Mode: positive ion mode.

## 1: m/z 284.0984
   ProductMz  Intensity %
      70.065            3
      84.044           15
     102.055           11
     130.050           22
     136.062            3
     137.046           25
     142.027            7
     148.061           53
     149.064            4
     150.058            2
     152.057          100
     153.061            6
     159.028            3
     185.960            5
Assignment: Tentatively Guanosine, Nc1nc2c(ncn2C2OC(CO)C(O)C2O)c(=O)[nH]1 (C10H13N5O5, [M+H]+). tR 24 s.
Structure candidates for C10H13N5O5 [M+H]+, most likely first: 69% Guanosine, Nc1nc2c(ncn2C2OC(CO)C(O)C2O)c(=O)[nH]1 | 31% other
Peak assignments: 84.044: C4H6NO+ | 102.055: C4H8NO2+ | 130.050: C5H8NO3+ | 137.046: C5H5N4O+ | 148.061: C5H10NO4+ | 152.057: C5H6N5O+

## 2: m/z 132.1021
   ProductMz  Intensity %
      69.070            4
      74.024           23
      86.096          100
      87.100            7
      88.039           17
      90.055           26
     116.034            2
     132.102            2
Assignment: [M+H]+ of C6H13NO2; a weak lead is Leucine, CC(C)CC(N)C(=O)O or something close to it. tR 24 s.
Structure candidates for C6H13NO2 [M+H]+, most likely first: 56% Leucine, CC(C)CC(N)C(=O)O | 6% Isoleucine, CCC(C)C(N)C(=O)O | 38% other
Peak assignments: 69.070: C5H9+ loss of CH5NO2 | 74.024: C2H4NO2+ loss of C4H10 | 86.096: C5H12N+ loss of CH2O2 | 88.039: C3H6NO2+ loss of C3H8 | 90.055: C3H8NO2+ loss of C3H6 | 132.102: C6H14NO2+ (precursor)

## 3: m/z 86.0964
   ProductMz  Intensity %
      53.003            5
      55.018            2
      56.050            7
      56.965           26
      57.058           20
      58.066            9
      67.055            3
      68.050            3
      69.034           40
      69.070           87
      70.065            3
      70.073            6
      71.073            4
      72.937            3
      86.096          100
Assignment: Ion C5H12N+, likely [M+H]+ of C5H11N; structure open. tR 25 s.
Structure candidates for C5H11N [M+H]+, most likely first: 5% pentan-2-imine, CCCC(C)=N | 5% Piperidine, C1CCNCC1 | 3% 2-methylbutan-1-imine, CCC(C)C=N | 87% other
Peak assignments: 56.050: C3H6N+ loss of C2H6 | 58.066: C3H8N+ loss of C2H4 | 69.070: C5H9+ loss of NH3 | 86.096: C5H12N+ (precursor)

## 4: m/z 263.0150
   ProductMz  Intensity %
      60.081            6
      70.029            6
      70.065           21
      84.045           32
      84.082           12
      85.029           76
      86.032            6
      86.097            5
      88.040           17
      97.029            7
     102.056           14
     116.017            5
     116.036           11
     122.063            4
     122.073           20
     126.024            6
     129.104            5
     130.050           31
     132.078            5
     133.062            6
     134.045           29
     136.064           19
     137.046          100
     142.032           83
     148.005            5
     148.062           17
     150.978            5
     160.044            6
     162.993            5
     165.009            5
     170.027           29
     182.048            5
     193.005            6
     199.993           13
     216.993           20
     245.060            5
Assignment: Fragments with one fitting formula: 97.029 C5H5O2+, 85.029 C4H5O2+, 60.081 C3H10N+. Commonly read as 85.029 (the acylcarnitine marker), though other structures fit. Ranked ion formulas (unconfirmed): C8H11N2O4S2+ 0.46. tR 25 s.

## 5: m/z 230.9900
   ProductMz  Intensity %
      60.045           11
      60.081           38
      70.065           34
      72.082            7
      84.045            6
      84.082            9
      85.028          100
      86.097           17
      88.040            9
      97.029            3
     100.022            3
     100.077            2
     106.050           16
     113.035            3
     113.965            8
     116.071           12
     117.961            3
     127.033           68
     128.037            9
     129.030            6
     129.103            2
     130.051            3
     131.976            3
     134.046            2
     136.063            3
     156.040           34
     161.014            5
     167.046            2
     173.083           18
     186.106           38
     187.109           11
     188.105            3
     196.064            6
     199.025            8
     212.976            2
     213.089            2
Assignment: Unassigned. tR 25 s.

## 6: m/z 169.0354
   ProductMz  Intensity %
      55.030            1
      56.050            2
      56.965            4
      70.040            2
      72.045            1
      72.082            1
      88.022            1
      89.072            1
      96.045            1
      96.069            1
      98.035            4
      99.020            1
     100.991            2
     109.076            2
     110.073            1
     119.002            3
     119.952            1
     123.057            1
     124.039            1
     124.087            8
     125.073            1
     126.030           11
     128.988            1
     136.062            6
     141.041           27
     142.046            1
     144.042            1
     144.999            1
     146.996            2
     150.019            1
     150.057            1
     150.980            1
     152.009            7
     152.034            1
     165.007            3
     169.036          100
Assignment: Likely Uric acid, O=c1[nH]c(=O)c2[nH]c(O)nc2[nH]1 (C5H4N4O3, [M+H]+). Likely class: Imidazopyrimidines. tR 26 s.
Structure candidates for C5H4N4O3 [M+H]+, most likely first: 83% Uric acid, O=c1[nH]c(=O)c2[nH]c(O)nc2[nH]1 | 17% other
Peak assignments: 98.035: C3H4N3O+ loss of C2HNO2 | 126.030: C4H4N3O2+ loss of HNCO | 141.041: C4H5N4O2+ loss of CO | 169.036: C5H5N4O3+ (precursor)

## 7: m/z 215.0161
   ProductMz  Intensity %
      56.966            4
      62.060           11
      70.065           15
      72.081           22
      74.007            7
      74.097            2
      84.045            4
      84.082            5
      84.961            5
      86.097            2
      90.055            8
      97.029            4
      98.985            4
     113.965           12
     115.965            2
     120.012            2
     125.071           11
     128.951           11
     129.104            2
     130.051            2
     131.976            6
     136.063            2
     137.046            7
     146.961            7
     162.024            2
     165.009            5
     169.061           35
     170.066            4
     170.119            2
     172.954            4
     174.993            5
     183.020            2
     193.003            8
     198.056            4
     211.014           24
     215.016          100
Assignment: Unknown. tR 27 s.

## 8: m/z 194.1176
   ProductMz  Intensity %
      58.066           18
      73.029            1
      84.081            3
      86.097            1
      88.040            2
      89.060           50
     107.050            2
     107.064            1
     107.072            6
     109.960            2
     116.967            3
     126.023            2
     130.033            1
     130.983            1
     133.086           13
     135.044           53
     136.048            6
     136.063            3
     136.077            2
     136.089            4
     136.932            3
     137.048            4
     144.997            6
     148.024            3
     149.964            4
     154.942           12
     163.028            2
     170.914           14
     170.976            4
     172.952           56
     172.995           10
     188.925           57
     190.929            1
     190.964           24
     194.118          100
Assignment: Ion formula C11H16NO2+; adduct and structure open. A better scan would help confirm this. tR 30 s.

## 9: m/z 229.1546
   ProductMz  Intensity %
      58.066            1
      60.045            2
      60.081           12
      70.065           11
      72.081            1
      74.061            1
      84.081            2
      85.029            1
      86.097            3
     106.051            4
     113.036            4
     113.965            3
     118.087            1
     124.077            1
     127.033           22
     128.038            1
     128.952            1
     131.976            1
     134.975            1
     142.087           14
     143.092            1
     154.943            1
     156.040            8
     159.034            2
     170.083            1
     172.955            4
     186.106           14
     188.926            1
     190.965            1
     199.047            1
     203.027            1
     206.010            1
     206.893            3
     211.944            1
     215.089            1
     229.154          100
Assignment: Ion C11H21N2O3+, likely [M+H]+ of C11H20N2O3; structure open. Likely class: Carboxylic acids and derivatives. A better scan would help confirm this. tR 30 s.
Structure candidates for C11H20N2O3 [M+H]+, most likely first: 13% H-Ile-Pro-OH, CCC(C)C(N)C(=O)N1CCCC1C(=O)O | 8% Leucylproline, CC(C)CC(N)C(=O)N1CCCC1C(=O)O | 79% other
Peak assignments: 58.066: C3H8N+ | 60.045: C2H6NO+ | 60.081: C3H10N+ | 70.065: C4H8N+ | 84.081: C5H10N+ | 85.029: C4H5O2+ | 86.097: C5H12N+ | 106.051: C3H8NO3+ | 113.036: C4H5N2O2+ | 118.087: C5H12NO2+ | 124.077: C7H10NO+ | 142.087: C7H12NO2+ loss of C4H9NO | 229.154: C11H21N2O3+ (precursor)

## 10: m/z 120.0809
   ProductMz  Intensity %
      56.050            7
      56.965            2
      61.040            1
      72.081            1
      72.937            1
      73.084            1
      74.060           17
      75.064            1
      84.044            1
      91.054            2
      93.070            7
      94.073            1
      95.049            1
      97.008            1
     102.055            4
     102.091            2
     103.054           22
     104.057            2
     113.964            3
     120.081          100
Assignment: Tentative composition C8H10N+. This spectrum alone may not be enough to confirm it. tR 31 s.
Peak assignments: 56.050: C3H6N+ loss of C5H4 | 91.054: C7H7+ loss of CH3N | 93.070: C7H9+ loss of HCN | 103.054: C8H7+ loss of NH3 | 120.081: C8H10N+ (precursor)

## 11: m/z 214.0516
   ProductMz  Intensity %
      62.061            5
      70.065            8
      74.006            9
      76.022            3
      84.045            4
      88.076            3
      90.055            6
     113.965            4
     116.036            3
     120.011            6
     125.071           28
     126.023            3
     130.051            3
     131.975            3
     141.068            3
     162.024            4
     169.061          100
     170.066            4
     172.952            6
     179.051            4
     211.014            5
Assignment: Fragments with one fitting formula: 90.055 C3H8NO2+, 70.065 C4H8N+. tR 31 s.

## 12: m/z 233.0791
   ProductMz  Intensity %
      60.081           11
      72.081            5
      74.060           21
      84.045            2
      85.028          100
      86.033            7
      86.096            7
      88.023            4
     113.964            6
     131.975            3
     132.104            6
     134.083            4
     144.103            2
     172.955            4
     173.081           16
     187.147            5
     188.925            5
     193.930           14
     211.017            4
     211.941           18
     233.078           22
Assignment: Fragments with one fitting formula: 86.096 C5H12N+, 85.028 C4H5O2+, 74.060 C3H8NO+, 72.081 C4H10N+, 60.081 C3H10N+. Commonly read as 85.028 (the acylcarnitine marker), though other structures fit. tR 31 s.

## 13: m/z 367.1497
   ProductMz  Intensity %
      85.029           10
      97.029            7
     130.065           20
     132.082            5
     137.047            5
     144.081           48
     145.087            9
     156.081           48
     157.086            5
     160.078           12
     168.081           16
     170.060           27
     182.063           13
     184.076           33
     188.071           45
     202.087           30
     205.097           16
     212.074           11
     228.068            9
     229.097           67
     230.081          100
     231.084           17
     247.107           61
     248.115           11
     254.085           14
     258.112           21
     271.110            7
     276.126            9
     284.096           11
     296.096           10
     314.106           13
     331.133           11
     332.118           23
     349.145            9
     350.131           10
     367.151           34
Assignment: Neutral losses: C6H10O5 to 205.097. Fragments with one fitting formula: 156.081 C11H10N+, 144.081 C10H10N+, 130.065 C9H8N+, 97.029 C5H5O2+, 85.029 C4H5O2+. Commonly read as 130.065 (indole methylene), though other structures fit. tR 32 s.

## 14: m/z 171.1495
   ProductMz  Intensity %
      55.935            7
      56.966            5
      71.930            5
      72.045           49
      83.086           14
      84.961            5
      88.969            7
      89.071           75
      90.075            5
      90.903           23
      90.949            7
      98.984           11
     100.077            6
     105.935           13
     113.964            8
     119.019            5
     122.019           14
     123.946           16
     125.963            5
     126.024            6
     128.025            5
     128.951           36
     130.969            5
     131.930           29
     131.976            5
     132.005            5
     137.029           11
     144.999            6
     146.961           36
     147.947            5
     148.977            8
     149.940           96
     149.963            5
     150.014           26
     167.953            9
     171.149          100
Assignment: Tentative composition C9H19N2O+. Much of the strong signal is not assigned to this ion. tR 34 s.

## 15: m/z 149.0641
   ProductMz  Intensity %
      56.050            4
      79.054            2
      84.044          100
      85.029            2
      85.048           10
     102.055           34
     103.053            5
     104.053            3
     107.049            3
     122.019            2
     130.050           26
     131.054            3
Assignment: Likely glutamic acid, NC(CCC(=O)O)C(=O)O (C5H9NO4, [M+H]+). Likely class: Carboxylic acids and derivatives. What was isolated is the M+1 isotope of that ion. tR 35 s.

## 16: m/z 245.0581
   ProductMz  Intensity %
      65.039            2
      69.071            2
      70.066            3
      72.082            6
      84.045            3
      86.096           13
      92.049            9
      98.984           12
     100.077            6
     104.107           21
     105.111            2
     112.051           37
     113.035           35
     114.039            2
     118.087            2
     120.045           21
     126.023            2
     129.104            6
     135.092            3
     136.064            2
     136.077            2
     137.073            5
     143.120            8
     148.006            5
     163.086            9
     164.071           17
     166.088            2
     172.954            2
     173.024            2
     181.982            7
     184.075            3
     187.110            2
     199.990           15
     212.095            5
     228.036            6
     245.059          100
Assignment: Tentative composition C9H13N2O4S+. Another ion of the same compound would help confirm this. tR 37 s.

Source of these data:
Organism or sample type: Mus musculus
Acquired on: Q-Exactive
Preparation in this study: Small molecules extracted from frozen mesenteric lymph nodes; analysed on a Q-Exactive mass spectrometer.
Genotype: LDLR knockout
Material: mesenteric lymph node
Medium: high-fat diet
Study: Mouse Mesenteric Lymph Node Metabolites
Keywords: Mouse, Lymph Node
